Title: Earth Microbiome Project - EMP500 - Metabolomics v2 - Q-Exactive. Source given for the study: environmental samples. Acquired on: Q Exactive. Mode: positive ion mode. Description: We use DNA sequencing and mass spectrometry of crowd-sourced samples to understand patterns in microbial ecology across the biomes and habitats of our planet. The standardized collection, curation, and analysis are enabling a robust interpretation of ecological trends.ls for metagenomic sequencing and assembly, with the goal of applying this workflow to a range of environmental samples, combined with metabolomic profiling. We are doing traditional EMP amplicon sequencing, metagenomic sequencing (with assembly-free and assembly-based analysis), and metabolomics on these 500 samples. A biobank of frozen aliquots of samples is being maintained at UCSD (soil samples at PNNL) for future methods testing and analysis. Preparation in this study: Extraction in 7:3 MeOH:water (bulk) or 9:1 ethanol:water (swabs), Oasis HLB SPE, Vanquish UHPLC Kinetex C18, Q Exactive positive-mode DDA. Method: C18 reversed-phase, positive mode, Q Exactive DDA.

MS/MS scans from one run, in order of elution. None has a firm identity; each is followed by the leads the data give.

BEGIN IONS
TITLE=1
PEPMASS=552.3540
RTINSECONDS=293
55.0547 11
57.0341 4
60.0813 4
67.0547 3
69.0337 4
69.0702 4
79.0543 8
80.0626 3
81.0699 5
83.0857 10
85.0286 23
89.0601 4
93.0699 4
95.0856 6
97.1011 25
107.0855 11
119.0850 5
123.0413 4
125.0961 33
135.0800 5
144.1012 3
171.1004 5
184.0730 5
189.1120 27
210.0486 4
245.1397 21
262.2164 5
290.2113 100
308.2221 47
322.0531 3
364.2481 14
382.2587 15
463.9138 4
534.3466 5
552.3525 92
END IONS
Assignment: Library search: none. Tentative formulas, best first: C30H50NO8+, score 0.84. If C30H50NO8+: main product ions: 382.2587 C21H36NO5+, 364.2481 C21H34NO4+, 308.2221 C18H30NO3+, 290.2113 C18H28NO2+, 262.2164 C17H28NO+, 189.1120 C9H17O4+, 135.0800 C9H11O+, 125.0961 C8H13O+, 119.0850 C9H11+, 107.0855 C8H11+, 97.1011 C7H13+, 95.0856 C7H11+, 93.0699 C7H9+, 85.0286 C4H5O2+, 83.0857 C6H11+, 81.0699 C6H9+, 79.0543 C6H7+, 69.0702 C5H9+, 55.0547 C4H7+.

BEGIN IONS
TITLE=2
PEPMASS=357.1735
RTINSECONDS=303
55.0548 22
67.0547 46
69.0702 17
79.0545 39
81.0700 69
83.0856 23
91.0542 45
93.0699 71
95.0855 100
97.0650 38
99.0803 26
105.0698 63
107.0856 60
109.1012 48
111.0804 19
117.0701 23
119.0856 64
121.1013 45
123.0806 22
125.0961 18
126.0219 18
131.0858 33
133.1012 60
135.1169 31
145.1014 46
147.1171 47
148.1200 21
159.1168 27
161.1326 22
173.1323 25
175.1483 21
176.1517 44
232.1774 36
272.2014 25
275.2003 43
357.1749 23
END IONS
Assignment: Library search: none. No formula scored well. Low-mass fragments fit 173.1323 C13H17+, 161.1326 C12H17+, 159.1168 C12H15+, 147.1171 C11H15+, 145.1014 C11H13+, 135.1169 C10H15+, 133.1012 C10H13+, 131.0858 C10H11+, 125.0961 C8H13O+, 123.0806 C8H11O+, 121.1013 C9H13+, 119.0856 C9H11+, 117.0701 C9H9+, 111.0804 C7H11O+, 109.1012 C8H13+, 107.0856 C8H11+, 105.0698 C8H9+, 99.0803 C6H11O+, 97.0650 C6H9O+, 95.0855 C7H11+, 93.0699 C7H9+, 91.0542 C7H7+, 83.0856 C6H11+, 81.0700 C6H9+, 79.0545 C6H7+, 69.0702 C5H9+, 67.0547 C5H7+, 55.0548 C4H7+. Possible markers: 91.0542 (benzyl or tropylium).

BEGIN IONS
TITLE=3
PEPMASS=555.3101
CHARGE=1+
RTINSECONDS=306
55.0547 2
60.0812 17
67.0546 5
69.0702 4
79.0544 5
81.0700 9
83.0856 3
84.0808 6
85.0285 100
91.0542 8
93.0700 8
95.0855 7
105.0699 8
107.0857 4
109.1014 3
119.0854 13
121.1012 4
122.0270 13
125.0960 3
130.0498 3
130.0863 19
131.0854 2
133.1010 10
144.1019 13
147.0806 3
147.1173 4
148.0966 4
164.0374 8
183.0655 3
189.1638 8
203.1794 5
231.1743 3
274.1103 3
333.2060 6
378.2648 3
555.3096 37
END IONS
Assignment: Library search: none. Tentative formulas, best first: C28H47N2O7S+, score 0.68. If C28H47N2O7S+: fragments: 333.2060 C20H29O4+, 203.1794 C15H23+, 189.1638 C14H21+, 164.0374 C5H10NO3S+, 147.1173 C11H15+, 144.1019 C7H14NO2+, 133.1010 C10H13+, 130.0863 C6H12NO2+, 122.0270 C3H8NO2S+, 121.1012 C9H13+, 119.0854 C9H11+, 107.0857 C8H11+, 105.0699 C8H9+, 95.0855 C7H11+, 93.0700 C7H9+, 91.0542 C7H7+, 85.0285 C4H5O2+, 84.0808 C5H10N+, 81.0700 C6H9+, 79.0544 C6H7+, 69.0702 C5H9+, 67.0546 C5H7+, 60.0812 C3H10N+.

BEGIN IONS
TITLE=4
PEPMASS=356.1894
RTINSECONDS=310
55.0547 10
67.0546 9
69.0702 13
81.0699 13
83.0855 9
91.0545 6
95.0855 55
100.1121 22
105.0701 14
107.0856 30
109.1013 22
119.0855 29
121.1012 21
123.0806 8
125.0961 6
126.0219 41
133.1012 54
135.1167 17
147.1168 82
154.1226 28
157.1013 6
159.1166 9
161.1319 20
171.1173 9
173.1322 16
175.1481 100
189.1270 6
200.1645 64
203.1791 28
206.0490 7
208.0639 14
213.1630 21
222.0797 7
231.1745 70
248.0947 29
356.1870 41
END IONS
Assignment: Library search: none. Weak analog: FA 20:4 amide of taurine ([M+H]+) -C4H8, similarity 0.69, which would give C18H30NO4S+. Tentative formulas, best first: C18H30NO4S+, score 0.70. Top candidate: [M+H]+ of C18H29NO4S. If C18H30NO4S+: main product ions: 248.0947 C10H18NO4S+, 231.1745 C16H23O+, 222.0797 C8H16NO4S+, 213.1630 C16H21+, 208.0639 C7H14NO4S+, 206.0490 C7H12NO4S+, 203.1791 C15H23+, 200.1645 C11H22NO2+, 189.1270 C13H17O+, 175.1481 C13H19+, 173.1322 C13H17+, 171.1173 C13H15+, 161.1319 C12H17+, 159.1166 C12H15+, 157.1013 C12H13+, 154.1226 C9H16NO+, 147.1168 C11H15+, 135.1167 C10H15+, 133.1012 C10H13+, 126.0219 C2H8NO3S+, 125.0961 C8H13O+, 123.0806 C8H11O+, 121.1012 C9H13+, 119.0855 C9H11+, 109.1013 C8H13+, 107.0856 C8H11+, 105.0701 C8H9+, 100.1121 C6H14N+, 95.0855 C7H11+, 91.0545 C7H7+, 83.0855 C6H11+, 81.0699 C6H9+, 69.0702 C5H9+, 67.0546 C5H7+, 55.0547 C4H7+.

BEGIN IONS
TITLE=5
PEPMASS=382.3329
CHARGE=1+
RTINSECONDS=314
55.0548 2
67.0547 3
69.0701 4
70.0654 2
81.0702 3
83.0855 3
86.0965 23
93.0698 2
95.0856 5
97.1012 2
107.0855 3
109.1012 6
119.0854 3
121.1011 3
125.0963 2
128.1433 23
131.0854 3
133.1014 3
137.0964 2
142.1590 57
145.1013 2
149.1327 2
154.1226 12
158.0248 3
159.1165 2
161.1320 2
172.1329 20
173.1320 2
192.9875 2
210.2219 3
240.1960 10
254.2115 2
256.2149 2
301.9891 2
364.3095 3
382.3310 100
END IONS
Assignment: Ion formula probably C23H44NO3+. A better scan would help confirm this. Estimated probability 0.67.
Annotated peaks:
  m/z 382.3310 C23H44NO3+ (precursor)
  m/z 240.1960 C14H26NO2+
  m/z 210.2219 C14H28N+
  m/z 172.1329 C9H18NO2+
  m/z 161.1320 C12H17+
  m/z 154.1226 C9H16NO+
  m/z 142.1590 C9H20N+
  m/z 133.1014 C10H13+
  m/z 131.0854 C10H11+
  m/z 128.1433 C8H18N+
  m/z 121.1011 C9H13+
  m/z 119.0854 C9H11+
  m/z 109.1012 C8H13+
  m/z 107.0855 C8H11+
  m/z 95.0856 C7H11+
  m/z 86.0965 C5H12N+
  m/z 83.0855 C6H11+
  m/z 81.0702 C6H9+
  m/z 69.0701 C5H9+
  m/z 67.0547 C5H7+

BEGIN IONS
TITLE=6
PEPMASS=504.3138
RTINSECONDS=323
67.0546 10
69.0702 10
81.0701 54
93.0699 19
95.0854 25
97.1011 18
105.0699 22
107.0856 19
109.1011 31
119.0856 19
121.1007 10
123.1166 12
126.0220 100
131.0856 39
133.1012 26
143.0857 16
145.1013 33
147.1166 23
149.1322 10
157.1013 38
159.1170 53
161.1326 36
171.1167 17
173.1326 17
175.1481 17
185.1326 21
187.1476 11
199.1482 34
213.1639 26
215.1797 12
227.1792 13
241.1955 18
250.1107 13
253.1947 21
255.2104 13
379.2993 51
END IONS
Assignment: Ion formula probably C29H46NO4S+. Another ion of the same compound would help confirm this. Estimated probability 0.66.
Annotated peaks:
  m/z 379.2993 C27H39O+
  m/z 255.2104 C19H27+
  m/z 253.1947 C19H25+
  m/z 250.1107 C10H20NO4S+
  m/z 241.1955 C18H25+
  m/z 227.1792 C17H23+
  m/z 215.1797 C16H23+
  m/z 213.1639 C16H21+
  m/z 199.1482 C15H19+
  m/z 187.1476 C14H19+
  m/z 185.1326 C14H17+
  m/z 175.1481 C13H19+
  m/z 173.1326 C13H17+
  m/z 171.1167 C13H15+
  m/z 161.1326 C12H17+
  m/z 159.1170 C12H15+
  m/z 157.1013 C12H13+
  m/z 149.1322 C11H17+
  m/z 147.1166 C11H15+
  m/z 145.1013 C11H13+
  m/z 143.0857 C11H11+
  m/z 133.1012 C10H13+
  m/z 131.0856 C10H11+
  m/z 126.0220 C2H8NO3S+
  m/z 123.1166 C9H15+
  m/z 121.1007 C9H13+
  m/z 119.0856 C9H11+
  m/z 109.1011 C8H13+
  m/z 107.0856 C8H11+
  m/z 105.0699 C8H9+
  m/z 97.1011 C7H13+
  m/z 95.0854 C7H11+
  m/z 93.0699 C7H9+
  m/z 81.0701 C6H9+
  m/z 69.0702 C5H9+
  m/z 67.0546 C5H7+

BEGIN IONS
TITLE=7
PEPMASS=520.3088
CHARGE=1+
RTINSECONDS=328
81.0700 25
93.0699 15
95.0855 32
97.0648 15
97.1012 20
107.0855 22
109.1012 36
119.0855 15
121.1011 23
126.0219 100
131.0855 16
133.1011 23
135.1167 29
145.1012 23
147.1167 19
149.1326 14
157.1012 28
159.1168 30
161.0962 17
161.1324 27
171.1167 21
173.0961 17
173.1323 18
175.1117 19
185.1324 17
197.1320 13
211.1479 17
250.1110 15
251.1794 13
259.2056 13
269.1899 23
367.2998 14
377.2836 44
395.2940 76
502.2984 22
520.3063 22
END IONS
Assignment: Ion formula probably C29H46NO5S+. A better scan would help confirm this. Estimated probability 0.76.
Annotated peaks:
  m/z 520.3063 C29H46NO5S+ (precursor)
  m/z 502.2984 C29H44NO4S+ loss of H2O
  m/z 395.2940 C27H39O2+
  m/z 377.2836 C27H37O+
  m/z 367.2998 C26H39O+
  m/z 269.1899 C19H25O+
  m/z 259.2056 C18H27O+
  m/z 251.1794 C19H23+
  m/z 250.1110 C10H20NO4S+
  m/z 211.1479 C16H19+
  m/z 197.1320 C15H17+
  m/z 185.1324 C14H17+
  m/z 175.1117 C12H15O+
  m/z 173.1323 C13H17+
  m/z 173.0961 C12H13O+
  m/z 171.1167 C13H15+
  m/z 161.1324 C12H17+
  m/z 161.0962 C11H13O+
  m/z 159.1168 C12H15+
  m/z 157.1012 C12H13+
  m/z 149.1326 C11H17+
  m/z 147.1167 C11H15+
  m/z 145.1012 C11H13+
  m/z 135.1167 C10H15+
  m/z 133.1011 C10H13+
  m/z 131.0855 C10H11+
  m/z 126.0219 C2H8NO3S+
  m/z 121.1011 C9H13+
  m/z 119.0855 C9H11+
  m/z 109.1012 C8H13+
  m/z 107.0855 C8H11+
  m/z 97.1012 C7H13+
  m/z 97.0648 C6H9O+
  m/z 95.0855 C7H11+
  m/z 93.0699 C7H9+
  m/z 81.0700 C6H9+

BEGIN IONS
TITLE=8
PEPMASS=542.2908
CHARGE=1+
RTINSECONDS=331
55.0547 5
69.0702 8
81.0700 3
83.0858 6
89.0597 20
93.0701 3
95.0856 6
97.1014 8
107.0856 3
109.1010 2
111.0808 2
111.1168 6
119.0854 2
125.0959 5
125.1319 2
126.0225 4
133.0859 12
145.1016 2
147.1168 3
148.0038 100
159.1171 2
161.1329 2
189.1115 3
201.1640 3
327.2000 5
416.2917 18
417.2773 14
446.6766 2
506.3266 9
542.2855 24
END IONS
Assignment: Ion formula probably C29H45NNaO5S+. Estimated probability 0.55.
Annotated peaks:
  m/z 542.2855 C29H45NNaO5S+ (precursor)
  m/z 417.2773 C27H38NaO2+
  m/z 416.2917 C27H39NNaO+
  m/z 126.0225 C2H8NO3S+
  m/z 125.0959 C8H13O+
  m/z 111.1168 C8H15+
  m/z 97.1014 C7H13+
  m/z 95.0856 C7H11+
  m/z 83.0858 C6H11+
  m/z 69.0702 C5H9+
  m/z 55.0547 C4H7+

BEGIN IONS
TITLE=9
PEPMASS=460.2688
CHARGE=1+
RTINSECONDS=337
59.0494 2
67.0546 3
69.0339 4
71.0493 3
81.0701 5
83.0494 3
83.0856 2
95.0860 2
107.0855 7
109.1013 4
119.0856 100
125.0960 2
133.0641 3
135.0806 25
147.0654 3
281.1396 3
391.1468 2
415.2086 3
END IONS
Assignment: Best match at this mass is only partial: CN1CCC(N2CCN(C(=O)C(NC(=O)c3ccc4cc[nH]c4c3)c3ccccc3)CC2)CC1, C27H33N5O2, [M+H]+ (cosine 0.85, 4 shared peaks). Tentative formulas, best first: C26H38NO6+, score 0.82. If C26H38NO6+: fragment formulas: 135.0806 C9H11O+, 119.0856 C9H11+, 107.0855 C8H11+, 81.0701 C6H9+.

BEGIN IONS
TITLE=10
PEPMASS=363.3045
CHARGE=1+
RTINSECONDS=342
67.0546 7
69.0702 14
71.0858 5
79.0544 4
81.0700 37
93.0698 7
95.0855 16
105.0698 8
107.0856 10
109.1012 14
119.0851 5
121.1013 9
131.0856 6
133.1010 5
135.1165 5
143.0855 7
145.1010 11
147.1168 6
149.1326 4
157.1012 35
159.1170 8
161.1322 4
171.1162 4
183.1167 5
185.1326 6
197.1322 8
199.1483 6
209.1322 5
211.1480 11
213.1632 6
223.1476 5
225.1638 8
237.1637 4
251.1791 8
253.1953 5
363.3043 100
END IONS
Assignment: Ion formula probably C27H39+. Estimated probability 0.78.
Annotated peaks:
  m/z 363.3043 C27H39+ (precursor)
  m/z 253.1953 C19H25+
  m/z 251.1791 C19H23+
  m/z 237.1637 C18H21+
  m/z 225.1638 C17H21+
  m/z 223.1476 C17H19+
  m/z 213.1632 C16H21+
  m/z 211.1480 C16H19+
  m/z 209.1322 C16H17+
  m/z 199.1483 C15H19+
  m/z 197.1322 C15H17+
  m/z 185.1326 C14H17+
  m/z 183.1167 C14H15+
  m/z 171.1162 C13H15+
  m/z 161.1322 C12H17+
  m/z 159.1170 C12H15+
  m/z 157.1012 C12H13+
  m/z 149.1326 C11H17+
  m/z 147.1168 C11H15+
  m/z 145.1010 C11H13+
  m/z 143.0855 C11H11+
  m/z 135.1165 C10H15+
  m/z 133.1010 C10H13+
  m/z 131.0856 C10H11+
  m/z 121.1013 C9H13+
  m/z 119.0851 C9H11+
  m/z 109.1012 C8H13+
  m/z 107.0856 C8H11+
  m/z 105.0698 C8H9+
  m/z 95.0855 C7H11+
  m/z 93.0698 C7H9+
  m/z 81.0700 C6H9+
  m/z 79.0544 C6H7+
  m/z 71.0858 C5H11+
  m/z 69.0702 C5H9+
  m/z 67.0546 C5H7+

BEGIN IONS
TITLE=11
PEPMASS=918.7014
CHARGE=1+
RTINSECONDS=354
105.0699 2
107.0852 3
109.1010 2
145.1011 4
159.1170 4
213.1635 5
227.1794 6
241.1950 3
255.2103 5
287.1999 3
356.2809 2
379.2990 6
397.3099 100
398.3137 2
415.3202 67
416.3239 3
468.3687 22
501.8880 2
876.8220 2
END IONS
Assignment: [2M+NH4]+ of C27H46O5; a weak lead is trihydroxycholestanoic acid, CC(CCCC(C)C1CCC2C3C(O)CC4CC(O)CCC4(C)C3CC(O)C12C)C(=O)O or something close to it. Another ion of the same compound would help confirm this. Estimated probability 0.58.
Annotated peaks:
  m/z 468.3687 C27H50NO5+
  m/z 415.3202 C27H43O3+
  m/z 397.3099 C27H41O2+
  m/z 379.2990 C27H39O+
  m/z 255.2103 C19H27+
  m/z 227.1794 C17H23+
  m/z 213.1635 C16H21+
  m/z 159.1170 C12H15+

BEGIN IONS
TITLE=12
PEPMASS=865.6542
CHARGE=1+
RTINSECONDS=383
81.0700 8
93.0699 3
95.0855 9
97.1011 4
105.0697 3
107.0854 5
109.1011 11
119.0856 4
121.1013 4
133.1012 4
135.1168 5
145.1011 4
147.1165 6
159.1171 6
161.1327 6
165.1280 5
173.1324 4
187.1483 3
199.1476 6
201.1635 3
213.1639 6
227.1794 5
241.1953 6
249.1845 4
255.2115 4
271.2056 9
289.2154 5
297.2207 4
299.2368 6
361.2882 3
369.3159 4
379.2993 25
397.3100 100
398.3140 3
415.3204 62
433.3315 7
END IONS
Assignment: Ion formula probably C54H89O8+. Estimated probability 0.53.
Annotated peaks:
  m/z 433.3315 C27H45O4+
  m/z 415.3204 C27H43O3+
  m/z 397.3100 C27H41O2+
  m/z 379.2993 C27H39O+
  m/z 299.2368 C21H31O+
  m/z 297.2207 C21H29O+
  m/z 289.2154 C19H29O2+
  m/z 271.2056 C19H27O+
  m/z 255.2115 C19H27+
  m/z 241.1953 C18H25+
  m/z 227.1794 C17H23+
  m/z 213.1639 C16H21+
  m/z 199.1476 C15H19+
  m/z 165.1280 C11H17O+
  m/z 161.1327 C12H17+
  m/z 159.1171 C12H15+
  m/z 147.1165 C11H15+
  m/z 145.1011 C11H13+
  m/z 135.1168 C10H15+
  m/z 133.1012 C10H13+
  m/z 109.1011 C8H13+
  m/z 107.0854 C8H11+
  m/z 95.0855 C7H11+
  m/z 81.0700 C6H9+

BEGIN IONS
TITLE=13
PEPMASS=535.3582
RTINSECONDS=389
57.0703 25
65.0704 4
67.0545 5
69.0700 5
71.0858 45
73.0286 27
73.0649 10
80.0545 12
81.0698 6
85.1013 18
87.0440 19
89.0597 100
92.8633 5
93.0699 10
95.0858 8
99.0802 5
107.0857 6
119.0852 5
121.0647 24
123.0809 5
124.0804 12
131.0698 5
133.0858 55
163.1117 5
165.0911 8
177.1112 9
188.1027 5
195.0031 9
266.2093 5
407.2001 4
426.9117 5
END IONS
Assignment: Ion formula probably C29H52NaO7+. Estimated probability 0.75.
Annotated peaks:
  m/z 165.0911 C10H13O2+
  m/z 163.1117 C11H15O+
  m/z 131.0698 C6H11O3+
  m/z 123.0809 C8H11O+
  m/z 121.0647 C8H9O+
  m/z 119.0852 C9H11+
  m/z 107.0857 C8H11+
  m/z 99.0802 C6H11O+
  m/z 95.0858 C7H11+
  m/z 93.0699 C7H9+
  m/z 87.0440 C4H7O2+
  m/z 85.1013 C6H13+
  m/z 81.0698 C6H9+
  m/z 73.0649 C4H9O+
  m/z 73.0286 C3H5O2+
  m/z 71.0858 C5H11+
  m/z 69.0700 C5H9+
  m/z 67.0545 C5H7+
  m/z 57.0703 C4H9+

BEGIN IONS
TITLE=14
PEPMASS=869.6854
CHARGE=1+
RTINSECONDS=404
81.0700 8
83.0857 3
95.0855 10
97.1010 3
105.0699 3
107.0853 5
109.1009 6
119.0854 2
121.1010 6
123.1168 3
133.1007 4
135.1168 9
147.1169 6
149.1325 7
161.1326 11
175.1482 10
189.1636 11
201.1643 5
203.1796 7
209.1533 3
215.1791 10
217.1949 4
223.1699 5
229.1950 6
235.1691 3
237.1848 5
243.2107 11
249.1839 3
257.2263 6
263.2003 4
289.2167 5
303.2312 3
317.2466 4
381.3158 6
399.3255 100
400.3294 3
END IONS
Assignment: Ion formula probably C54H93O8+. Likely class: Steroids and steroid derivatives. Estimated probability 0.86.
Structure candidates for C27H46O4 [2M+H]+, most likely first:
  3beta,7beta-Dihydroxy-5beta-cholestan-26-oic acid, CC(CCCC(C)C1CCC2C3C(O)CC4CC(O)CCC4(C)C3CCC12C)C(=O)O: 0.30
  other: 0.70
Annotated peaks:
  m/z 399.3255 C27H43O2+
  m/z 381.3158 C27H41O+
  m/z 317.2466 C21H33O2+
  m/z 289.2167 C19H29O2+
  m/z 257.2263 C19H29+
  m/z 243.2107 C18H27+
  m/z 237.1848 C15H25O2+
  m/z 229.1950 C17H25+
  m/z 223.1699 C14H23O2+
  m/z 215.1791 C16H23+
  m/z 203.1796 C15H23+
  m/z 201.1643 C15H21+
  m/z 189.1636 C14H21+
  m/z 175.1482 C13H19+
  m/z 161.1326 C12H17+
  m/z 149.1325 C11H17+
  m/z 147.1169 C11H15+
  m/z 135.1168 C10H15+
  m/z 121.1010 C9H13+
  m/z 109.1009 C8H13+
  m/z 107.0853 C8H11+
  m/z 95.0855 C7H11+
  m/z 81.0700 C6H9+

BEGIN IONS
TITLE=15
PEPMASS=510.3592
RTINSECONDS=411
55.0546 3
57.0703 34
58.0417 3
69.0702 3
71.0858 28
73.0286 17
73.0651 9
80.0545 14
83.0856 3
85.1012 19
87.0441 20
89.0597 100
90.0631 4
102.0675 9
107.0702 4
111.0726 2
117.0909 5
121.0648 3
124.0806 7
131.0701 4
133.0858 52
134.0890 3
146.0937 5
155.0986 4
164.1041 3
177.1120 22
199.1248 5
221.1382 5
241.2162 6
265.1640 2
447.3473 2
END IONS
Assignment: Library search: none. No formula scored well. Low-mass fragments fit 133.0858 C6H13O3+, 89.0597 C4H9O2+, 87.0441 C4H7O2+, 85.1012 C6H13+, 73.0651 C4H9O+, 73.0286 C3H5O2+, 71.0858 C5H11+, 57.0703 C4H9+. Possible markers: 133.0858 (polyethylene glycol unit), 89.0597 (polyethylene glycol unit).
